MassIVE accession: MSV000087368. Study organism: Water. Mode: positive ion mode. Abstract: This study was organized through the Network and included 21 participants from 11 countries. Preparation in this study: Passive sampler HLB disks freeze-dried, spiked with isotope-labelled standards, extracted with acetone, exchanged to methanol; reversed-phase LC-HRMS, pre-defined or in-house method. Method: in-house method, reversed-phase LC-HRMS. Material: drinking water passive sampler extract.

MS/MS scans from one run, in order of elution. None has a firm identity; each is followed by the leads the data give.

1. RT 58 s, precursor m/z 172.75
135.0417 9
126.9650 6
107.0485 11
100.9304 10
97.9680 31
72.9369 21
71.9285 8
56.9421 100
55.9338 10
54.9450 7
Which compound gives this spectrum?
Likely inorganic or metal-containing ion. Confidence 0.80.

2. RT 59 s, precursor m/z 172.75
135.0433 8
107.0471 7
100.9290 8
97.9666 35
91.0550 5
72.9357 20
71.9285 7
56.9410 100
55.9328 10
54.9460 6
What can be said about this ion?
Likely inorganic or metal-containing ion. Confidence 0.80.

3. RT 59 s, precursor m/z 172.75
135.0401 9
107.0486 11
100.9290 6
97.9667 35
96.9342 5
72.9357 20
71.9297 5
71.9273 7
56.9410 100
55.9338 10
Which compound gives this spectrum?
Likely inorganic or metal-containing ion. Confidence 0.80.

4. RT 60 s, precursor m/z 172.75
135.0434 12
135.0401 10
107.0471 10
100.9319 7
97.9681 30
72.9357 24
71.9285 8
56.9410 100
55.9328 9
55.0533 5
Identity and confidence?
Likely inorganic or metal-containing ion. Confidence 0.80.

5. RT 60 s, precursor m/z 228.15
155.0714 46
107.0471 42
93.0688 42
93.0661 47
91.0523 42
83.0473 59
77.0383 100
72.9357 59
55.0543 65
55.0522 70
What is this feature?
Low-mass fragments fit 77.0383 C6H5+, 55.0543 C4H7+. No formula scored well. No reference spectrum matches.

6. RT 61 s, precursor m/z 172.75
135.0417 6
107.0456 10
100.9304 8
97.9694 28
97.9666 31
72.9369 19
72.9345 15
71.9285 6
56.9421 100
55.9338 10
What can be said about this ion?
Likely inorganic or metal-containing ion. Confidence 0.80.

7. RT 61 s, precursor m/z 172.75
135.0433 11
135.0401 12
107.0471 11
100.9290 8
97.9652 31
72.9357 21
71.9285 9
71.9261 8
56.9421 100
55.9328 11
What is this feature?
Likely inorganic or metal-containing ion. Confidence 0.80.

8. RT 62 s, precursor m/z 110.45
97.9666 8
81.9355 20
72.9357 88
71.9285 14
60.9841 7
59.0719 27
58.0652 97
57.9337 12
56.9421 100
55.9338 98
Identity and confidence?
No formula scored well. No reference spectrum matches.

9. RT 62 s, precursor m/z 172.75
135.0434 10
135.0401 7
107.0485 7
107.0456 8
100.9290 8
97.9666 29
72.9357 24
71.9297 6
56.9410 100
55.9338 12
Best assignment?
Likely inorganic or metal-containing ion. Confidence 0.80.

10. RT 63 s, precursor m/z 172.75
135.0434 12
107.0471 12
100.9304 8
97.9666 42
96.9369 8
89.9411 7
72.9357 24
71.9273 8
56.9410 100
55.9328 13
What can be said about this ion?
Likely inorganic or metal-containing ion. Confidence 0.80.

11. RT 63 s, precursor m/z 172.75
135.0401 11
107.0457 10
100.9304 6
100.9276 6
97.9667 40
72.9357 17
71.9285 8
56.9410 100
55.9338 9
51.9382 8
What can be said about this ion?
Likely inorganic or metal-containing ion. Confidence 0.80.

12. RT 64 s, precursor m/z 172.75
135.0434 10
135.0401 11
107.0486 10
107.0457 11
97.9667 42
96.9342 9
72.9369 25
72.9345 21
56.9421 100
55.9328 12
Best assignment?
Likely inorganic or metal-containing ion. Confidence 0.80.

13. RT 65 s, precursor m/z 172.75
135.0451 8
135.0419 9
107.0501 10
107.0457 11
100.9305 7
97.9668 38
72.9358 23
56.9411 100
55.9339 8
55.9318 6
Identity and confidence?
Likely inorganic or metal-containing ion. Confidence 0.80.

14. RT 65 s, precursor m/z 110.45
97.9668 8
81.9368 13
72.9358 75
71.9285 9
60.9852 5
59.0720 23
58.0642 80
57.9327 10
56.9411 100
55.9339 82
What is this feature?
Likely inorganic or metal-containing ion. A better scan would help confirm this. Confidence 0.78.

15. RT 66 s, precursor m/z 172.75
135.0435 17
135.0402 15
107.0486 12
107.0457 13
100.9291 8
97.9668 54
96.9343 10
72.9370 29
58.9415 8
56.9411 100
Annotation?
Likely inorganic or metal-containing ion. Confidence 0.80.

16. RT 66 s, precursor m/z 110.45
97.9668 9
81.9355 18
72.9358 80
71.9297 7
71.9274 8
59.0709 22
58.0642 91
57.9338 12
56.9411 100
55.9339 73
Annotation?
Likely inorganic or metal-containing ion. A better scan would help confirm this. Confidence 0.78.

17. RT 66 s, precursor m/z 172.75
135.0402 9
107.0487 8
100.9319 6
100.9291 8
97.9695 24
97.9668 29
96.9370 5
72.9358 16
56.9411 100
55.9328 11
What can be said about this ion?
Likely inorganic or metal-containing ion. Confidence 0.80.

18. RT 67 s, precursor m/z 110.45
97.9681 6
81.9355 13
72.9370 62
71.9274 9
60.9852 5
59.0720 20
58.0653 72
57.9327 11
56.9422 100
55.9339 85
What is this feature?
Likely inorganic or metal-containing ion. A better scan would help confirm this. Confidence 0.78.

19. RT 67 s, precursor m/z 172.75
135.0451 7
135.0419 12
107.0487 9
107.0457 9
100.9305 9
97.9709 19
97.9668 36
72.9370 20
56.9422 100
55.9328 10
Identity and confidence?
Likely inorganic or metal-containing ion. Confidence 0.80.

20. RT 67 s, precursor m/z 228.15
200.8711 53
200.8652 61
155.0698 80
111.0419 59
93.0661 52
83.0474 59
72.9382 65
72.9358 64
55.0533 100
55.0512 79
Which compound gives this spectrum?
Likely inorganic or metal-containing ion. A better scan would help confirm this. Confidence 0.78.

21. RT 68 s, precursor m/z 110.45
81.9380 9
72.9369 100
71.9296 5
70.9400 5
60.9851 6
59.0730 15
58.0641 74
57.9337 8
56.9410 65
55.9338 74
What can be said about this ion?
Likely inorganic or metal-containing ion. A better scan would help confirm this. Confidence 0.78.

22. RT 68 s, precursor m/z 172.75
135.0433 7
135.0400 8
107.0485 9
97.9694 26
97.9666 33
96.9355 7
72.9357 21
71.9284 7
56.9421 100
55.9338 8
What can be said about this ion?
Likely inorganic or metal-containing ion. Confidence 0.80.

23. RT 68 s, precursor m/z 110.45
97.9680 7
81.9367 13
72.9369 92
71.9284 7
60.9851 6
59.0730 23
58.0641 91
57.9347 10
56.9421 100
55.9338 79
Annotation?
Likely inorganic or metal-containing ion. A better scan would help confirm this. Confidence 0.78.

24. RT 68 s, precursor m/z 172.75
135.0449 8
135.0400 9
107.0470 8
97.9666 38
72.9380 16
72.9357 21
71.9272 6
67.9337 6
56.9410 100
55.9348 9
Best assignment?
Likely inorganic or metal-containing ion. Confidence 0.80.

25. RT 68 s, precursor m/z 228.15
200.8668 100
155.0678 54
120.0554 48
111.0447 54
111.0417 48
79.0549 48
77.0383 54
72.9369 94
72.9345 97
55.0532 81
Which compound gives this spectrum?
Likely inorganic or metal-containing ion. A better scan would help confirm this. Confidence 0.78.

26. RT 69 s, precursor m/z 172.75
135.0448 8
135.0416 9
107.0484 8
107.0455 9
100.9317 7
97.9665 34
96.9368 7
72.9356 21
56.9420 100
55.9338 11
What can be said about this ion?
Likely inorganic or metal-containing ion. Confidence 0.80.

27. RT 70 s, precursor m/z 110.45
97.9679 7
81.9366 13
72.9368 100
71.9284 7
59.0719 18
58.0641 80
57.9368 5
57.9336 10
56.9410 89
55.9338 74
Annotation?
Likely inorganic or metal-containing ion. A better scan would help confirm this. Confidence 0.78.

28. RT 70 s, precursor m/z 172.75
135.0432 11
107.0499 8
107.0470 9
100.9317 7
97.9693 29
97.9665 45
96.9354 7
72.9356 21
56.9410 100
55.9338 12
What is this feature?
Likely inorganic or metal-containing ion. Confidence 0.80.

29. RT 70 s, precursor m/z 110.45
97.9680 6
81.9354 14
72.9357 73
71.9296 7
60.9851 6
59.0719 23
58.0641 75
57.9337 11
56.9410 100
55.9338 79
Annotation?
Likely inorganic or metal-containing ion. A better scan would help confirm this. Confidence 0.78.

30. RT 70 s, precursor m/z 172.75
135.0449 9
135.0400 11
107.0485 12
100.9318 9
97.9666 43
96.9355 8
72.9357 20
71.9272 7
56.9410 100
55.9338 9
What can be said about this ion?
Likely inorganic or metal-containing ion. Confidence 0.80.
